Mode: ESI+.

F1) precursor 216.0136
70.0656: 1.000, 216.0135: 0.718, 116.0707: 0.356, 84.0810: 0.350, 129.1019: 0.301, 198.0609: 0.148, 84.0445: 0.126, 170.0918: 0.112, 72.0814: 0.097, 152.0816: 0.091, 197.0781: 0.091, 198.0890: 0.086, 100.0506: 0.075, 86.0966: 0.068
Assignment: Candidate ion formulas, none certain: C8H10NO2S2+ (score 0.45, explains 41%). Elutes at 1.3 min.

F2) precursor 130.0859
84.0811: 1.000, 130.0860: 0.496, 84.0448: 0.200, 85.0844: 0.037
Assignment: [M+H]+ of C6H11NO2; best candidate, uncertain: Pipecolic acid, O=C(O)C1CCCCN1. Likely class: Carboxylic acids and derivatives. Estimated probability 0.70. Elutes at 1.5 min.
Possible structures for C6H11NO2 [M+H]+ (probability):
- 70% Pipecolic acid, O=C(O)C1CCCCN1
- 30% other
Assigned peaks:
- 130.0860 precursor
- 84.0811 C5H10N+ (CH2O2 lost)
- 84.0448 C4H6NO+ (C2H6O lost)

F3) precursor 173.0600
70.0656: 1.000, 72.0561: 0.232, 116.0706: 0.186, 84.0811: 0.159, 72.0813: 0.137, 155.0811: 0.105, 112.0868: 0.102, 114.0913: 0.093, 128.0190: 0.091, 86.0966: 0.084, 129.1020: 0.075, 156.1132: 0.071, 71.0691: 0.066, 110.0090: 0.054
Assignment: By mass alone: 112.0868 C5H10N3+, 84.0811 C5H10N+, 70.0656 C4H8N+. Often a marker: 84.0811 (lysine or pipecolate immonium), 70.0656 (proline immonium); isomers are possible. Elutes at 1.4 min.

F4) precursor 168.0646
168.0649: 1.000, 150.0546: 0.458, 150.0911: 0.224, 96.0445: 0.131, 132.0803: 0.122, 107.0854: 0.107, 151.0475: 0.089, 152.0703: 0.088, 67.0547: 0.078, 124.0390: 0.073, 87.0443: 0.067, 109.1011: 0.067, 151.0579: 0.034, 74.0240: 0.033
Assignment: Likely formula C8H9NO3 ([M+H]+, ion C8H10NO3+). Estimated probability 0.77. Elutes at 1.5 min.
Assigned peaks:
- 168.0649 precursor
- 150.0546 C8H8NO2+ (H2O lost)
- 124.0390 C6H6NO2+ (C2H4O lost)
- 96.0445 C5H6NO+ (C3H4O2 lost)
- 87.0443 C4H7O2+ (C4H3NO lost)
- 74.0240 C2H4NO2+ (C6H6O lost)
- 67.0547 C5H7+

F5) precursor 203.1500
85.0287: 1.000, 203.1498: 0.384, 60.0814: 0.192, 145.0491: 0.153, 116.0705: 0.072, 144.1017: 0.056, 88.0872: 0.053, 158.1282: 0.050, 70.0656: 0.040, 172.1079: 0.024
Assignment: Likely formula C8H18N4O2 ([M+H]+, ion C8H19N4O2+). Likely class: Carboxylic acids and derivatives. Estimated probability 0.80. Elutes at 1.3 min.
Possible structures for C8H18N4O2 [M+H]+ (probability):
- 21% Symmetric dimethylarginine, CN=C(NC)NCCCC(N)C(=O)O
- 79% other
Assigned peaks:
- 203.1498 precursor
- 158.1282 C7H16N3O+ (CH3NO lost)
- 144.1017 C7H14NO2+ (CH5N3 lost)
- 116.0705 C5H10NO2+ (C3H9N3 lost)
- 88.0872 C3H10N3+
- 85.0287 C4H5O2+
- 60.0814 C3H10N+

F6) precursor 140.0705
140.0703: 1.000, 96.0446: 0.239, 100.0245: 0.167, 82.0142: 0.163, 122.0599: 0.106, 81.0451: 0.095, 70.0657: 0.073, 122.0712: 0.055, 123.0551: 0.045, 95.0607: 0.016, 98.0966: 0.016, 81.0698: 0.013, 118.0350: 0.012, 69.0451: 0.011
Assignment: The ion is C7H10NO2+. Elutes at 1.3 min.

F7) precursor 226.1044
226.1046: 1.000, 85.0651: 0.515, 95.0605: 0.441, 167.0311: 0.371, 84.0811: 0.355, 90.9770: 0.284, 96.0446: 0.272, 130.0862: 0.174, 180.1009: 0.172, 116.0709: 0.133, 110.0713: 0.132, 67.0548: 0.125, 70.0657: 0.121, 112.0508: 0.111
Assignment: Best ion formula, uncertain: C9H17NNaO4+. This ion alone may not settle the call. Estimated probability 0.61. Elutes at 1.4 min.
Assigned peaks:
- 226.1046 precursor
- 167.0311 C6H8NaO4+ (C3H9N lost)
- 130.0862 C6H12NO2+ (C3H5NaO2 lost)
- 116.0709 C5H10NO2+
- 96.0446 C5H6NO+
- 85.0651 C5H9O+
- 84.0811 C5H10N+
- 70.0657 C4H8N+
- 67.0548 C5H7+

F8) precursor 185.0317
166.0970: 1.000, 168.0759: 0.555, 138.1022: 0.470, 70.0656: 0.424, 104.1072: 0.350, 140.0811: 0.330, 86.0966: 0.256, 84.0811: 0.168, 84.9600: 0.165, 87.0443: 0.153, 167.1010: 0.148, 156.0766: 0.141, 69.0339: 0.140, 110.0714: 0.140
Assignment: The ion is C5H10KN2O3+. This ion alone may not settle the call. Elutes at 1.4 min.

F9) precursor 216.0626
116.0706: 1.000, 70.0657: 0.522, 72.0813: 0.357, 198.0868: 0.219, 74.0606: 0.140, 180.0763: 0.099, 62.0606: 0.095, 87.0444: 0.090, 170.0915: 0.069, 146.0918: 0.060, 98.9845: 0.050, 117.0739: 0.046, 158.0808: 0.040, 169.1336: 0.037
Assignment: Likely glycerol-3-phosphoethanolamine, NCCOP(=O)(O)OCC(O)CO (C5H14NO6P, [M+H]+). A better scan would help confirm this. Estimated probability 0.78. Elutes at 1.4 min.
Possible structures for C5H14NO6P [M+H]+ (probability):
- 78% glycerol-3-phosphoethanolamine, NCCOP(=O)(O)OCC(O)CO
- 22% other
Assigned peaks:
- 116.0706 C5H10NO2+ (H5O4P lost)
- 98.9845 H4O4P+
- 87.0444 C4H7O2+
- 74.0606 C3H8NO+
- 72.0813 C4H10N+
- 70.0657 C4H8N+
- 62.0606 C2H8NO+

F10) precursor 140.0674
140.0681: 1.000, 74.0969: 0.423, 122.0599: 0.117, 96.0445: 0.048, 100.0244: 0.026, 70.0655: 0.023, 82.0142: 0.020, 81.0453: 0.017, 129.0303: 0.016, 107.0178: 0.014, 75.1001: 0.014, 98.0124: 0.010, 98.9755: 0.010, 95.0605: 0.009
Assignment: The ion is C5H11NNaO2+. This ion alone may not settle the call. Elutes at 1.4 min.

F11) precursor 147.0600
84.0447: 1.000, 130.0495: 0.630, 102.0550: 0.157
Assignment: By mass alone: 84.0447 C4H6NO+. Often a marker: 84.0447 (glutamate or glutamine fragment); isomers are possible. Elutes at 1.5 min.

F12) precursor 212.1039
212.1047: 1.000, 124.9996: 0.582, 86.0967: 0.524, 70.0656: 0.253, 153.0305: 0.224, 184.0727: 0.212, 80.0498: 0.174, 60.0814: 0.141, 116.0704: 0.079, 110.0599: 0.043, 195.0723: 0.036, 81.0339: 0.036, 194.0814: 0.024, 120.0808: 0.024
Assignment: Likely 2-[ethoxy(hydroxy)phosphoryl]oxyethyl-trimethylazanium, CCOP(=O)(O)OCC[N+](C)(C)C (C7H19NO4P, [M]+). Estimated probability 0.75. Elutes at 1.5 min.
Possible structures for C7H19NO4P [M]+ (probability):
- 75% 2-[ethoxy(hydroxy)phosphoryl]oxyethyl-trimethylazanium, CCOP(=O)(O)OCC[N+](C)(C)C
- 25% other
Assigned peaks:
- 212.1047 precursor
- 184.0727 C5H15NO4P+ phosphocholine head group
- 153.0305 C4H10O4P+ from *CCOP(=O)(O)OCC
- 124.9996 C2H6O4P+ (C5H13N lost)
- 110.0599 C6H8NO+
- 86.0967 C5H12N+
- 81.0339 C5H5O+
- 80.0498 C5H6N+
- 70.0656 C4H8N+
- 60.0814 C3H10N+ protonated trimethylamine

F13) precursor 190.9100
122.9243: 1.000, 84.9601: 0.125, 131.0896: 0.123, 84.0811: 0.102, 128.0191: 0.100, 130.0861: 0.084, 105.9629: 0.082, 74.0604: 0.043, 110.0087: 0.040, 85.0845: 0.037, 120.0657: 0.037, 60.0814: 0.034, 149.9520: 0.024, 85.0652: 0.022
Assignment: Likely inorganic or metal-containing ion. A better scan would help confirm this. Estimated probability 0.70. Elutes at 1.3 min.

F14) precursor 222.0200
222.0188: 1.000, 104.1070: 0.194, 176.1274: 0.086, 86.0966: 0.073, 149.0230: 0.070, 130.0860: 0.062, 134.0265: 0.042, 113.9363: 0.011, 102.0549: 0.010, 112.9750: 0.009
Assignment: Best ion formula, uncertain: C5H13KNO4S+. This ion alone may not settle the call. Elutes at 1.5 min.

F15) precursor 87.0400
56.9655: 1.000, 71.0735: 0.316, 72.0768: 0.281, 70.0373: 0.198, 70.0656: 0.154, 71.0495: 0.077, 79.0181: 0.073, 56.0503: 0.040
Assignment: Unassigned. Elutes at 1.3 min.

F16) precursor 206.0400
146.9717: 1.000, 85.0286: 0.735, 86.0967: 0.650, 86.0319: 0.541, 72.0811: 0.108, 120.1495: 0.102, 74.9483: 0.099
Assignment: No confident match or formula. Elutes at 1.5 min.

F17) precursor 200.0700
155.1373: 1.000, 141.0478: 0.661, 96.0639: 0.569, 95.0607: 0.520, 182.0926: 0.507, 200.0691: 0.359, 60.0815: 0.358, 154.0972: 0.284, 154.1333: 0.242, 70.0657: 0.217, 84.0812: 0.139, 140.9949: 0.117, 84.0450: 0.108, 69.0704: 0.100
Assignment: By mass alone: 95.0607 C5H7N2+, 84.0450 C4H6NO+, 70.0657 C4H8N+, 69.0704 C5H9+. Often a marker: 70.0657 (proline immonium); isomers are possible. Elutes at 1.4 min.

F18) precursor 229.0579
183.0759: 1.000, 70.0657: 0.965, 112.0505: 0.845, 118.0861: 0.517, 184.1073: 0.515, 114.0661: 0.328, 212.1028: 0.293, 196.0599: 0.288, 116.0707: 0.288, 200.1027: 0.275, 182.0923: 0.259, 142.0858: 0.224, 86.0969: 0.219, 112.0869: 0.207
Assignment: Best ion formula, uncertain: C7H14KN2O4+. This ion alone may not settle the call. Elutes at 1.4 min.

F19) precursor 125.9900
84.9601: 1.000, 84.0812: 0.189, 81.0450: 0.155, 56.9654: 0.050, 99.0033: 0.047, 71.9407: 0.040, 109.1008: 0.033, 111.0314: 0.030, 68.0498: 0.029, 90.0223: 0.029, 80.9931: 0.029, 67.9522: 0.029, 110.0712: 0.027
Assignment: Likely inorganic or metal-containing ion. Estimated probability 0.80. Elutes at 1.3 min.

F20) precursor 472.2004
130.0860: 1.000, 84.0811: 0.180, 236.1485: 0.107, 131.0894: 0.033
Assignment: Best ion formula, uncertain: C18H34NO13+. A better scan would help confirm this. Estimated probability 0.84. Elutes at 1.5 min.
Assigned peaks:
- 236.1485 C10H22NO5+
- 130.0860 C6H12NO2+
- 84.0811 C5H10N+

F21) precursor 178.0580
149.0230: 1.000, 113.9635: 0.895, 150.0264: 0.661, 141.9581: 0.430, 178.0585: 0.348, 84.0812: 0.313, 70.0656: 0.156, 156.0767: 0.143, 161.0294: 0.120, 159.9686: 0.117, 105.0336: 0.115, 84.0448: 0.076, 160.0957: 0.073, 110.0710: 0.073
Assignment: Losses from the precursor: C2H4 to 150.0264. By mass alone: 110.0710 C5H8N3+, 84.0448 C4H6NO+, 70.0656 C4H8N+. Often a marker: 70.0656 (proline immonium); isomers are possible. Elutes at 1.3 min.

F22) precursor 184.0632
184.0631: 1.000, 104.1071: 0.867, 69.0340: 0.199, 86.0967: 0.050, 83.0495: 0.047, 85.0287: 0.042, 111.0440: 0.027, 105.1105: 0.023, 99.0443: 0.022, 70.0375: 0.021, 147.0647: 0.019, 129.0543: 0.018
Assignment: Best ion formula, uncertain: C5H14NO4S+. Likely class: Organic sulfuric acids and derivatives. Estimated probability 0.83. Elutes at 1.5 min.
Assigned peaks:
- 184.0631 precursor
- 104.1071 C5H14NO+ (SO3 lost)
- 86.0967 C5H12N+ (H2O4S lost)
- 85.0287 C4H5O2+ (CH9NO2S lost)
- 83.0495 C5H7O+
- 69.0340 C4H5O+

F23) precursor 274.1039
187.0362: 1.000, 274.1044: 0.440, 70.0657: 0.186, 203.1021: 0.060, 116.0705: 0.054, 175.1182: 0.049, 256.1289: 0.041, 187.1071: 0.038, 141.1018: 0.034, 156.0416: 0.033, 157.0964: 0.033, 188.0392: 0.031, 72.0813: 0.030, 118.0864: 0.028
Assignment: Best ion formula, uncertain: C13H17NNaO4+. Estimated probability 0.51. Elutes at 1.4 min.
Assigned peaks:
- 274.1044 precursor
- 187.0362 C9H8NaO3+ (C4H9NO lost)
- 116.0705 C5H10NO2+
- 70.0657 C4H8N+

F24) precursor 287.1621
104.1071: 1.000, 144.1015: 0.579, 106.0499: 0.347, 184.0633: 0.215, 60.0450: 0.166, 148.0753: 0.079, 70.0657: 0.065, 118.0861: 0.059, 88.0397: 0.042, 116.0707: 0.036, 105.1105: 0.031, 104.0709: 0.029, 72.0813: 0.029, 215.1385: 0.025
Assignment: By mass alone: 106.0499 C3H8NO3+, 104.1071 C5H14NO+, 70.0657 C4H8N+, 60.0450 C2H6NO+. Often a marker: 104.1071 (choline); isomers are possible. Elutes at 1.5 min.

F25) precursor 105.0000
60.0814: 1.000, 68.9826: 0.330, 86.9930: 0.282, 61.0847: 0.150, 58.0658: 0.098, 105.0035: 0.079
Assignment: Unassigned. Elutes at 1.3 min.

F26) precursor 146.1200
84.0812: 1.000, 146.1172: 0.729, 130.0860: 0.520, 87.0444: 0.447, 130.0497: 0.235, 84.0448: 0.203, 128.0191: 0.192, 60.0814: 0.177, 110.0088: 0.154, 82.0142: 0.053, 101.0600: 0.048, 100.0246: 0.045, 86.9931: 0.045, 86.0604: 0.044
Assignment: By mass alone: 60.0814 C3H10N+. Elutes at 1.4 min.

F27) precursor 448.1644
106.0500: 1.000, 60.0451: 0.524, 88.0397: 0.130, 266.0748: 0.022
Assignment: By mass alone: 106.0500 C3H8NO3+, 88.0397 C3H6NO2+, 60.0451 C2H6NO+. Candidate ion formulas, none certain: C15H30NO14+ (score 0.76, explains 89%). Elutes at 1.4 min.

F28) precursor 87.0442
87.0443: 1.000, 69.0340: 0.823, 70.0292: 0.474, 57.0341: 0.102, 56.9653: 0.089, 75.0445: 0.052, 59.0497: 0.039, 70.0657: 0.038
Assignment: Likely formula C4H6O2 ([M+H]+, ion C4H7O2+). Estimated probability 0.73. Elutes at 1.5 min.
Possible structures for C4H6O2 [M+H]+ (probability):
- 5% 3-hydroxybut-3-enal, C=C(O)CC=O
- 4% CC(O)=CC=O
- 3% Crotonic acid, CC=CC(=O)O
- 88% other
Assigned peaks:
- 87.0443 precursor
- 69.0340 C4H5O+ (H2O lost)
- 59.0497 C3H7O+ (CO lost)
- 57.0341 C3H5O+ (CH2O lost)

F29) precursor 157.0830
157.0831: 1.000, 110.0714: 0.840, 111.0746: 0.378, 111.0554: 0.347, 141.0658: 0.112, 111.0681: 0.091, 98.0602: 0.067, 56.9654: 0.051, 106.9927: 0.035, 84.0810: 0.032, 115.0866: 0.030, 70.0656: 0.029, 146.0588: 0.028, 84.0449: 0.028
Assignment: Best ion formula, uncertain: C6H14NaO3+. A better scan would help confirm this. Elutes at 1.3 min.

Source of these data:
Listed for the study as a whole: Bacteria, Fungi
Instrument: Q Exactive Plus
Preparation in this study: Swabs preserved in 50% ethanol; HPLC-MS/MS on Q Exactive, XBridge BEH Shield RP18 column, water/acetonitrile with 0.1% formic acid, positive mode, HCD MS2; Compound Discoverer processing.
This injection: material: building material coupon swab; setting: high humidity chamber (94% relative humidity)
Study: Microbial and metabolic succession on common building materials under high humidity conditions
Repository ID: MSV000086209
